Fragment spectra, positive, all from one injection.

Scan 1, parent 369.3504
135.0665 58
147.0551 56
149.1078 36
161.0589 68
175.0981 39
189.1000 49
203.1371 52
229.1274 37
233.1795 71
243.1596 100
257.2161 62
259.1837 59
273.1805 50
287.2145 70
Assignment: The ion is C27H45+. This scan alone may not settle the call. Much of the strong signal is not assigned to this ion. It comes off at 27.9 min.

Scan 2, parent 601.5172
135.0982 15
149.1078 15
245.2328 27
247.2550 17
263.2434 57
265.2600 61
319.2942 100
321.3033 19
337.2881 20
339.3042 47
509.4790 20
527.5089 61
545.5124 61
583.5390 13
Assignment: Tentative composition C39H69O4+. This scan alone may not settle the call. Much of the strong signal is not assigned to this ion. It comes off at 27.7 min.

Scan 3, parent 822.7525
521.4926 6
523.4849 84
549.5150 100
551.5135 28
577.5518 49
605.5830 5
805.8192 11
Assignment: Tentative composition C51H100NO6+. It comes off at 27.8 min.

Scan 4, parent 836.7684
537.5458 100
549.5396 17
563.5380 79 C37H71O3+
565.5799 8
577.5808 40
591.5917 11
819.8171 11
Assignment: Tentative composition C52H102NO6+. This scan alone may not settle the call. (p = 0.70). It comes off at 27.8 min.

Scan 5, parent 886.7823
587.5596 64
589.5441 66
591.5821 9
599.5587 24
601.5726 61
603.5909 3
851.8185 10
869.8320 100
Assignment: Tentative composition C56H104NO6+. It comes off at 27.5 min.

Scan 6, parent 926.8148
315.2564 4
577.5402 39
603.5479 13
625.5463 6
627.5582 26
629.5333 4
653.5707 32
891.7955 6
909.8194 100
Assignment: The ion is C59H108NO6+. This scan alone may not settle the call. It comes off at 27.9 min.

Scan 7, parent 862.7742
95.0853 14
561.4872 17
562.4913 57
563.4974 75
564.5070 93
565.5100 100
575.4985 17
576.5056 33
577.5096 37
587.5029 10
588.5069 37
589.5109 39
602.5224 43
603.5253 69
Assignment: The ion is C54H102NO6+. What was isolated is the M+2 isotope of that ion. It comes off at 27.5 min.

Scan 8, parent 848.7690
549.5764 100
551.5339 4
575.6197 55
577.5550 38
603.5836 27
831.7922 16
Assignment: Tentative composition C53H102NO6+. It comes off at 27.6 min.

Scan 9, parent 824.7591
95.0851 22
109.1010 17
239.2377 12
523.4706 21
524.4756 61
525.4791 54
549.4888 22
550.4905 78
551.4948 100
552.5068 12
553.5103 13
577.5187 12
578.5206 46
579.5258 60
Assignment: Tentative composition C51H100NO6+. What was isolated is the M+2 isotope of that ion. It comes off at 27.6 min.

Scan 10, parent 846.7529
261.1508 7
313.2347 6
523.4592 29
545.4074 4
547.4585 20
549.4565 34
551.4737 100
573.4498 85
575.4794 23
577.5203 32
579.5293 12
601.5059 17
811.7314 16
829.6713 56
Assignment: The ion is C53H100NO6+. This scan alone may not settle the call. Much of the strong signal is not assigned to this ion. It comes off at 27.6 min.

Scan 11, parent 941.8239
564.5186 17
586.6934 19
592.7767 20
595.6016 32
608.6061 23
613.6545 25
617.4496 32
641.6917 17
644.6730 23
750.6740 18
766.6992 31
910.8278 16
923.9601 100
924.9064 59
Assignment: Tentative composition C59H109N2O6+. This ion alone may not settle the call. It comes off at 27.7 min.

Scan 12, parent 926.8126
577.5807 6
578.5705 12
579.5528 6
599.5677 9
601.5659 11
603.5762 27
627.5620 55
629.5965 20
631.6041 4
653.5794 4
891.8643 10
909.8102 100 C59H107NO5+•
910.4472 3
Assignment: Tentative composition C59H108NO6+. This scan alone may not settle the call. (p = 0.85). It comes off at 27.8 min.

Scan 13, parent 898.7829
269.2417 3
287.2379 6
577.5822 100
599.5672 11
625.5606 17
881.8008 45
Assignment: The ion is C57H104NO6+. This scan alone may not settle the call. It comes off at 27.7 min.

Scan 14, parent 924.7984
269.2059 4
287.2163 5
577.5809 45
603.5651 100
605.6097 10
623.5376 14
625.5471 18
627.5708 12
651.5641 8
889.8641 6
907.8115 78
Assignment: The ion is C59H106NO6+. This scan alone may not settle the call. It comes off at 27.7 min.

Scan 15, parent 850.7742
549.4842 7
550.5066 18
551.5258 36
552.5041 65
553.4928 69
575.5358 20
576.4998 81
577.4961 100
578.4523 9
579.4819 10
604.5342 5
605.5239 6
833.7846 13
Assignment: The ion is C53H102NO6+. What was isolated is the M+2 isotope of that ion. It comes off at 27.8 min.

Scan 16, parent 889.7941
589.5828 36
590.5853 76 C39H76NO2+
591.5892 37
592.6337 72
601.5883 48 C36H77N2O4+
602.5856 100 C40H76NO2+
603.6172 4 C40H79N2O+
604.5673 7 C39H74NO3+
854.8362 10
872.8287 74
Assignment: Tentative composition C55H105N2O6+. This ion alone may not settle the call. (p = 0.75). It comes off at 27.8 min.

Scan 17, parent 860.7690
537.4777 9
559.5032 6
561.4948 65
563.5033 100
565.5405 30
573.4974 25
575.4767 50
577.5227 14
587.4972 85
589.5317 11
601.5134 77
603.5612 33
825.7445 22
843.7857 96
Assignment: The ion is C54H102NO6+. It comes off at 27.6 min.

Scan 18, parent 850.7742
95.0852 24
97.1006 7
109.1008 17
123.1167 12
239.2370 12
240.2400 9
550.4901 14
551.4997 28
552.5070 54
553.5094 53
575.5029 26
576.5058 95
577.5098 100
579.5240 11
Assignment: The ion is C53H102NO6+. What was isolated is the M+2 isotope of that ion. It comes off at 27.8 min.

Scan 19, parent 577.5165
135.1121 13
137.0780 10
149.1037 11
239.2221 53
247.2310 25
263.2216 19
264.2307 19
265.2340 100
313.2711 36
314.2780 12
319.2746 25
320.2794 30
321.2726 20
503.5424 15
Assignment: The ion is C37H69O4+. This scan alone may not settle the call. It comes off at 27.8 min.

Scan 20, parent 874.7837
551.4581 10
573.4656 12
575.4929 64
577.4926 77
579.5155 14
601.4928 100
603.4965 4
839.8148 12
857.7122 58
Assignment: Tentative composition C55H104NO6+. Much of the strong signal is not assigned to this ion. It comes off at 27.9 min.

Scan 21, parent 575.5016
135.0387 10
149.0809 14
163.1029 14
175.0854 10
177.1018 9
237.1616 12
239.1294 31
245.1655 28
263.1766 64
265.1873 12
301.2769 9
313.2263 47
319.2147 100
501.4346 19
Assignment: The ion is C37H67O4+. This scan alone may not settle the call. Much of the strong signal is not assigned to this ion. It comes off at 27.7 min.

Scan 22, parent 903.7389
571.4476 14 C38H60NaO2+
597.4848 33
599.5104 48
619.4755 38
620.5706 8
621.4899 88 C41H65O4+
622.4822 14
623.5003 73
624.5015 14
625.5562 74 C42H73O3+
626.5570 12
647.5046 100
648.4912 19
649.5606 8
Assignment: The ion is C57H100NaO6+. Likely class: Glycerolipids. This scan alone may not settle the call. (p = 0.93). It comes off at 27.5 min.

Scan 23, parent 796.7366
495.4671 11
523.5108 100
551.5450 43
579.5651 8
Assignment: Tentative composition C49H98NO6+. This scan alone may not settle the call. It comes off at 27.7 min.

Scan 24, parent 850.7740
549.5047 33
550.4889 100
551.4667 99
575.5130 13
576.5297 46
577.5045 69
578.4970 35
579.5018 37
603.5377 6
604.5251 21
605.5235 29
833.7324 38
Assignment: Tentative composition C53H102NO6+. What was isolated is the M+2 isotope of that ion. It comes off at 27.6 min.

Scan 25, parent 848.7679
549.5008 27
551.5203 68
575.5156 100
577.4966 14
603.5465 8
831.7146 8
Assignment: The ion is C53H102NO6+. This scan alone may not settle the call. It comes off at 27.7 min.

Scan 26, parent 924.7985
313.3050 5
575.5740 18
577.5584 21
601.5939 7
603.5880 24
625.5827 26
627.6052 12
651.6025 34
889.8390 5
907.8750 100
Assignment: Tentative composition C59H106NO6+. It comes off at 27.5 min.

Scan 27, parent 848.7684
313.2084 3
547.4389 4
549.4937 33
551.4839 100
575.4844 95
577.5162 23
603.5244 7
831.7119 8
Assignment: The ion is C53H102NO6+. This scan alone may not settle the call. Much of the strong signal is not assigned to this ion. It comes off at 27.9 min.

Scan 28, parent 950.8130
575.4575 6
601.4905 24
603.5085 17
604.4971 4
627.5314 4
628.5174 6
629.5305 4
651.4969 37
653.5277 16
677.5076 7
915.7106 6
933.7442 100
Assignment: Tentative composition C61H108NO6+. Much of the strong signal is not assigned to this ion. It comes off at 27.5 min.

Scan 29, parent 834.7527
535.4855 17
537.4728 100
547.4763 11
549.4506 12 C34H61O5+
561.4896 73 C36H65O4+
563.4943 12
575.4825 58
577.4966 16
589.5107 9
817.7051 11
Assignment: Tentative composition C52H100NO6+. (p = 0.83). It comes off at 27.5 min.

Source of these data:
Organism: Homo sapiens
Mass spectrometer: LTQ Velos ETD
This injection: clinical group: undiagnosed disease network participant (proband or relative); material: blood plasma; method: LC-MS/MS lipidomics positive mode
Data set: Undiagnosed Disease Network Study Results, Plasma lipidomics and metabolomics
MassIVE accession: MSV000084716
